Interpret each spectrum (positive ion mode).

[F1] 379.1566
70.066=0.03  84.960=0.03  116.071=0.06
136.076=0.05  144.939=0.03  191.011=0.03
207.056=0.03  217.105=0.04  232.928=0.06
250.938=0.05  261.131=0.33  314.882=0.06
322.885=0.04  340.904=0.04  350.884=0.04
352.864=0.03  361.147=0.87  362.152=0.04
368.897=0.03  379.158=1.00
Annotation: Neutral losses: H2O to 361.147. Low-mass fragments fit 136.076 C8H10NO+, 116.071 C5H10NO2+. Retention time: 107 s.

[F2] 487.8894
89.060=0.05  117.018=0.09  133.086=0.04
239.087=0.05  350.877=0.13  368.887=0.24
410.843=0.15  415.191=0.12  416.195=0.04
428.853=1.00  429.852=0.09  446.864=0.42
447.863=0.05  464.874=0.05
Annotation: Likely inorganic or metal-containing ion. Retention time: 137 s.

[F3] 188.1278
56.965=0.21  69.070=0.14(C5H9+)  83.086=0.19(C6H11+)
84.044=0.14  84.960=1.00  93.070=0.16(C7H9+)
100.016=0.14  102.970=0.21  105.070=0.16(C8H9+)
107.086=0.14(C8H11+)  109.022=0.19  111.080=0.81(C7H11O+)
123.019=0.25  125.096=0.97(C8H13O+)  142.123=0.16
143.997=0.13  152.016=0.12  153.091=0.51(C9H13O2+)
171.102=0.19(C9H15O3+)  175.955=0.41  177.022=0.28
184.961=0.21
Annotation: Ion formula C9H18NO3+; adduct and structure open. Retention time: 142 s.

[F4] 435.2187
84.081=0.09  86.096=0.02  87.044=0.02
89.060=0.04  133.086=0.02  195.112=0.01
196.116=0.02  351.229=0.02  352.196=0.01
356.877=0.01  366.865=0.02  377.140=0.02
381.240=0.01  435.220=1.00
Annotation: Low-mass fragments fit 89.060 C4H9O2+, 87.044 C4H7O2+, 86.096 C5H12N+, 84.081 C5H10N+. Possible markers: 89.060 (polyethylene glycol unit), 86.096 (leucine or isoleucine immonium), 84.081 (lysine or pipecolate immonium). Retention time: 151 s.

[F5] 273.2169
69.070=0.08(C5H9+)  72.081=0.04  84.960=0.11
86.096=0.92(C5H12N+)  103.123=0.05(C5H15N2+)  125.096=0.03
158.928=0.06  170.118=0.08(C9H16NO2+)  176.938=0.07
186.922=0.04  204.933=0.11  208.956=0.03
214.917=0.06  215.059=0.03  222.944=0.04
232.928=0.41  237.196=0.19(C14H25N2O+)  238.180=0.08(C14H24NO2+)
250.939=0.23  255.207=0.09(C14H27N2O2+)  256.190=0.04
273.217=1.00(precursor)
Annotation: Ion formula probably C14H29N2O3+. This ion alone may not settle the call. Retention time: 154 s.

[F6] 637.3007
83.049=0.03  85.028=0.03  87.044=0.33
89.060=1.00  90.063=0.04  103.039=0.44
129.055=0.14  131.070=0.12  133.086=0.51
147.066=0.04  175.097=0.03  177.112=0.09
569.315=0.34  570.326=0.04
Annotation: Low-mass fragments fit 131.070 C6H11O3+, 129.055 C6H9O3+, 103.039 C4H7O3+, 89.060 C4H9O2+, 87.044 C4H7O2+. Possible markers: 89.060 (polyethylene glycol unit). Retention time: 181 s.

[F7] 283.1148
57.070=0.04  81.070=0.04  83.086=0.03
84.960=0.05  89.060=1.00(C4H9O2+)  91.054=0.03
95.085=0.06(C7H11+)  117.070=0.04(C9H9+)  133.086=0.41
135.117=0.04  141.091=0.03  163.075=0.05(C10H11O2+)
177.112=0.08(C8H17O4+)  183.077=0.04  205.091=0.07
223.094=0.21(C10H16NaO4+)  234.952=0.04  235.951=0.06
236.948=0.15  258.965=0.05  259.964=0.11
283.115=0.92(precursor)
Annotation: C12H20NaO6+; most likely C12H20O6 as [M+Na]+. No structure assigned. Retention time: 227 s.

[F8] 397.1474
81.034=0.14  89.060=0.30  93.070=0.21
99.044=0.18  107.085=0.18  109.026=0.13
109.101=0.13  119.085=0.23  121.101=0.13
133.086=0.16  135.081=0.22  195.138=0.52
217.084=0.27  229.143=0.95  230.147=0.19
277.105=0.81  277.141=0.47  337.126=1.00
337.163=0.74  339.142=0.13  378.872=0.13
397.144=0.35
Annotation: Neutral losses: C2H4O2 to 337.126, C6H12O6 to 217.084. Low-mass fragments fit 135.081 C9H11O+, 121.101 C9H13+, 119.085 C9H11+, 109.101 C8H13+, 107.085 C8H11+, 99.044 C5H7O2+, 93.070 C7H9+, 89.060 C4H9O2+, 81.034 C5H5O+. Possible markers: 89.060 (polyethylene glycol unit). Retention time: 245 s.

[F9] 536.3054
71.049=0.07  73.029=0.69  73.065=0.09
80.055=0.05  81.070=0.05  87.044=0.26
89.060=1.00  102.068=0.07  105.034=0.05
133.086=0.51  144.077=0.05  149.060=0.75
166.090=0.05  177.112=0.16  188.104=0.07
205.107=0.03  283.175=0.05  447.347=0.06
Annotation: Formula candidates: C25H46NO11+ (score 0.66, explains 86%). The first would be C25H42O11 as [M+NH4]+. If C25H46NO11+: main product ions: 283.175 C12H27O7+, 177.112 C8H17O4+, 149.060 C9H9O2+, 105.034 C7H5O+, 89.060 C4H9O2+, 87.044 C4H7O2+, 81.070 C6H9+, 73.065 C4H9O+, 73.029 C3H5O2+, 71.049 C4H7O+. Retention time: 251 s.

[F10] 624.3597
71.049=0.19(C4H7O+)  73.029=0.22(C3H5O2+)  73.065=0.05(C4H9O+)
79.054=0.05(C6H7+)  80.054=0.06  87.044=0.38(C4H7O2+)
89.060=1.00(C4H9O2+)  91.054=0.05(C7H7+)  93.069=0.04
95.086=0.04  97.065=0.04  102.068=0.05
103.039=0.03  121.101=0.04  124.081=0.04
133.086=0.58  149.060=0.85(C9H9O2+)  150.063=0.04
166.090=0.04  177.112=0.22(C8H17O4+)  199.125=0.04
221.138=0.05(C10H21O5+)
Annotation: C29H54NO13+; most likely C29H50O13 as [M+NH4]+. No structure assigned. Retention time: 257 s.
Ranked candidates for C29H50O13 [M+NH4]+: O=C(OCCOCCOCCOCCOCCOCCOCCOCCOCCOCCOCCO)c1ccccc1 (in silico) 21% | something else 79%

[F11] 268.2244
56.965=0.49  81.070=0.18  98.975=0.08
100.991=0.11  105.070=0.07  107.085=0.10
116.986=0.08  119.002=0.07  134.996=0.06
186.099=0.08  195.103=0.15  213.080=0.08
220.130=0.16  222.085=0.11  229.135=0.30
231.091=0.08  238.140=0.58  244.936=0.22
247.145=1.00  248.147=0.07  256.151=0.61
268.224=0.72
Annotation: Ion formula C14H31NNaO2+; adduct and structure open. This ion alone may not settle the call. Much of the strong signal is not assigned to this ion. Retention time: 264 s.

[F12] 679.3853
73.029=0.26(C3H5O2+)  73.065=0.09(C4H9O+)  79.054=0.09(C6H7+)
80.055=0.11  81.034=0.09(C5H5O+)  81.070=0.06(C6H9+)
83.049=0.07(C5H7O+)  87.044=0.29(C4H7O2+)  89.060=0.95(C4H9O2+)
91.054=0.06(C7H7+)  93.070=0.06(C7H9+)  95.049=0.04(C6H7O+)
95.085=0.04  102.067=0.08  124.081=0.04
133.086=0.55  155.099=0.04  177.112=0.18(C8H17O4+)
188.104=0.04  221.138=0.06(C10H21O5+)  447.351=0.03
679.388=1.00(precursor)
Annotation: Ion formula probably C31H60NaO14+. This ion alone may not settle the call. Retention time: 265 s.

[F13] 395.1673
57.034=0.07(C3H5O+)  59.050=0.95(C3H7O+)  67.054=0.06(C5H7+)
79.054=0.05(C6H7+)  81.070=0.11(C6H9+)  87.044=0.33(C4H7O2+)
89.059=0.07(C4H9O2+)  93.070=0.06(C7H9+)  95.085=0.07(C7H11+)
105.069=0.05(C8H9+)  107.085=0.05(C8H11+)  117.091=0.23(C6H13O2+)
119.085=0.05(C9H11+)  133.101=0.07  147.117=0.13(C11H15+)
175.111=0.06  193.122=0.05(C12H17O2+)  199.133=0.06(C11H19O3+)
275.125=0.14(C14H20NaO4+)  335.147=0.45(C16H24NaO6+)  366.860=0.06
395.166=1.00(precursor)
Annotation: Ion formula probably C18H28NaO8+. Retention time: 268 s.

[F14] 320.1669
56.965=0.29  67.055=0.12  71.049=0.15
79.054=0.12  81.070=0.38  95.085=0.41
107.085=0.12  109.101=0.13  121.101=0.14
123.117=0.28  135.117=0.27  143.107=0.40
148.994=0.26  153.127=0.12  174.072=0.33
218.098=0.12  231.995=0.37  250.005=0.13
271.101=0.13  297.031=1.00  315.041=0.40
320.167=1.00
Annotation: Low-mass fragments fit 143.107 C8H15O2+, 135.117 C10H15+, 123.117 C9H15+, 121.101 C9H13+, 109.101 C8H13+, 107.085 C8H11+, 95.085 C7H11+, 81.070 C6H9+, 79.054 C6H7+, 71.049 C4H7O+, 67.055 C5H7+. Retention time: 277 s.

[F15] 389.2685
81.070=0.14(C6H9+)  89.060=0.22  95.085=0.15(C7H11+)
105.070=0.13(C8H9+)  107.085=0.14(C8H11+)  109.101=0.13(C8H13+)
133.101=0.20  145.101=0.22(C11H13+)  147.117=0.26(C11H15+)
157.101=0.14(C12H13+)  159.117=0.16(C12H15+)  193.122=0.15(C12H17O2+)
197.132=0.31(C15H17+)  199.148=0.22(C15H19+)  213.164=0.20(C16H21+)
225.164=0.18(C17H21+)  243.138=1.00(C16H19O2+)  307.241=0.87(C23H31+)
325.252=0.13(C23H33O+)  335.236=0.42(C24H31O+)  353.247=0.97(C24H33O2+)
371.260=0.26
Annotation: [M+H-H2O]+ of C24H38O5, probably 3-alpha-7-beta-12-keto, CC(CCC(=O)O)C1CCC2C3C(O)CC4CC(O)CCC4(C)C3CC(=O)C12C. Retention time: 279 s.
Ranked candidates: 3-alpha-7-beta-12-keto, CC(CCC(=O)O)C1CCC2C3C(O)CC4CC(O)CCC4(C)C3CC(=O)C12C as [M+H-H2O]+ 70% | 3alpha-Hydroxy-12-oxo-5beta-chol-8(14)-en-24-oic Acid, CC(CCC(=O)O)C1CCC2=C3CCC4CC(O)CCC4(C)C3CC(=O)C21C as [M+H]+ 9% | something else 21%

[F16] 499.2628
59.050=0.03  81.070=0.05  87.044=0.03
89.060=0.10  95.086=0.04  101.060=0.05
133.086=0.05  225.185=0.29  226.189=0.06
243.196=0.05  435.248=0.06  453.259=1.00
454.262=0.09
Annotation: Neutral losses: CH2O2 to 453.259. Formula candidates: C28H39N2O4S+ (score 0.68, explains 89%). The first would be C28H38N2O4S as [M+H]+. If C28H39N2O4S+: fragments: 453.259 C27H37N2O2S+, 435.248 C27H35N2OS+, 243.196 C14H27O3+, 225.185 C14H25O2+, 101.060 C5H9O2+, 81.070 C6H9+. Retention time: 297 s.

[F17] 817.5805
55.055=0.12(C4H7+)  67.055=0.13(C5H7+)  79.054=0.29(C6H7+)
81.034=0.47(C5H5O+)  81.070=0.18(C6H9+)  83.049=0.33(C5H7O+)
87.044=0.08(C4H7O2+)  89.060=0.29  91.054=0.22(C7H7+)
93.070=0.26(C7H9+)  95.049=0.16(C6H7O+)  95.085=0.15(C7H11+)
97.065=0.14(C6H9O+)  105.070=0.19(C8H9+)  119.085=0.11(C9H11+)
121.101=0.07(C9H13+)  129.070=0.08(C10H9+)  131.085=0.15(C10H11+)
133.101=0.12  145.101=0.07(C11H13+)  355.263=1.00(C24H35O2+)
373.273=0.38(C24H37O3+)
Annotation: Ion formula probably C48H81O10+. Retention time: 298 s.

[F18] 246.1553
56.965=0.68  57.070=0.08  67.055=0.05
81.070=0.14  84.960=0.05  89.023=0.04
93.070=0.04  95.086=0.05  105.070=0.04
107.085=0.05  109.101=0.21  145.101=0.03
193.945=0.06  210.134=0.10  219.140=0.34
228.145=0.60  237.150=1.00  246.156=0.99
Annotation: Neutral losses: H2O to 228.145, 2 H2O to 210.134. Retention time: 304 s.

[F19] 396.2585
135.117=0.04  171.138=1.00(C10H19O2+)  172.141=0.05
335.182=0.10  336.186=0.05  337.199=0.05
341.121=0.10
Annotation: [M+NH4]+ of C18H34O8; best candidate, uncertain: CCCCCCCC(=O)OCCOCCOCCOCCOCC(=O)O. Retention time: 314 s.
Ranked candidates for C18H34O8 [M+NH4]+: CCCCCCCC(=O)OCCOCCOCCOCCOCC(=O)O 51% | CCCCC(CC)C(=O)OCCOCCOCCOCCOCC(=O)O 3% | something else 46%

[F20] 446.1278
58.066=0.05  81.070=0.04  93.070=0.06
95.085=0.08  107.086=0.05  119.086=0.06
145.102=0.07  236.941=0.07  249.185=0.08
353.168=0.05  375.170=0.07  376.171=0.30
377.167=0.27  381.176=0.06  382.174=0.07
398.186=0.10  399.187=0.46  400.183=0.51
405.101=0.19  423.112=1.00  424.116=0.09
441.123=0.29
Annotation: Low-mass fragments fit 145.102 C11H13+, 119.086 C9H11+, 95.085 C7H11+, 93.070 C7H9+. Retention time: 327 s.

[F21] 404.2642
67.055=0.08(C5H7+)  69.070=0.03  79.054=0.10(C6H7+)
81.070=0.17(C6H9+)  83.086=0.05(C6H11+)  85.065=0.05(C5H9O+)
93.070=0.36(C7H9+)  95.085=0.07(C7H11+)  107.086=0.35(C8H11+)
121.101=0.20(C9H13+)  149.133=1.00(C11H17+)  150.136=0.05
167.143=0.03  209.154=0.11(C13H21O2+)  269.174=0.14(C15H25O4+)
329.196=0.05(C17H29O6+)
Annotation: C20H38NO7+; most likely C20H34O7 as [M+NH4]+. No structure assigned. This ion alone may not settle the call. Retention time: 328 s.

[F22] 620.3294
57.070=0.23(C4H9+)  71.086=0.25(C5H11+)  85.101=0.22(C6H13+)
87.044=0.16(C4H7O2+)  89.060=1.00(C4H9O2+)  91.054=0.15(C7H7+)
95.085=0.17(C7H11+)  117.070=0.17(C9H9+)  129.069=0.17(C10H9+)
131.085=0.21(C10H11+)  133.086=0.44  143.034=0.47(C6H7O4+)
143.086=0.19(C11H11+)  145.050=0.42(C6H9O4+)  145.101=0.15(C11H13+)
157.101=0.37(C12H13+)  171.116=0.22(C13H15+)  185.132=0.28(C14H17+)
199.111=0.28(C14H15O+)  225.006=0.43(C6H9O7S+)  243.137=0.26(C16H19O2+)
243.174=0.33(C17H23O+)
Annotation: C26H54NO13S+; most likely C26H50O13S as [M+NH4]+. No structure assigned. This scan alone may not settle the call. Retention time: 331 s.

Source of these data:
Organism or sample type: Homo sapiens
Acquired on: Q Exactive
Study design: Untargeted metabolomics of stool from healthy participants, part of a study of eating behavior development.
Material: stool
Method: C18 RP-UHPLC, Q Exactive, positive mode
Extract: ethanol-water (9:1)
Clinical group: healthy
Study: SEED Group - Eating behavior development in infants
Tags: Metabolomics
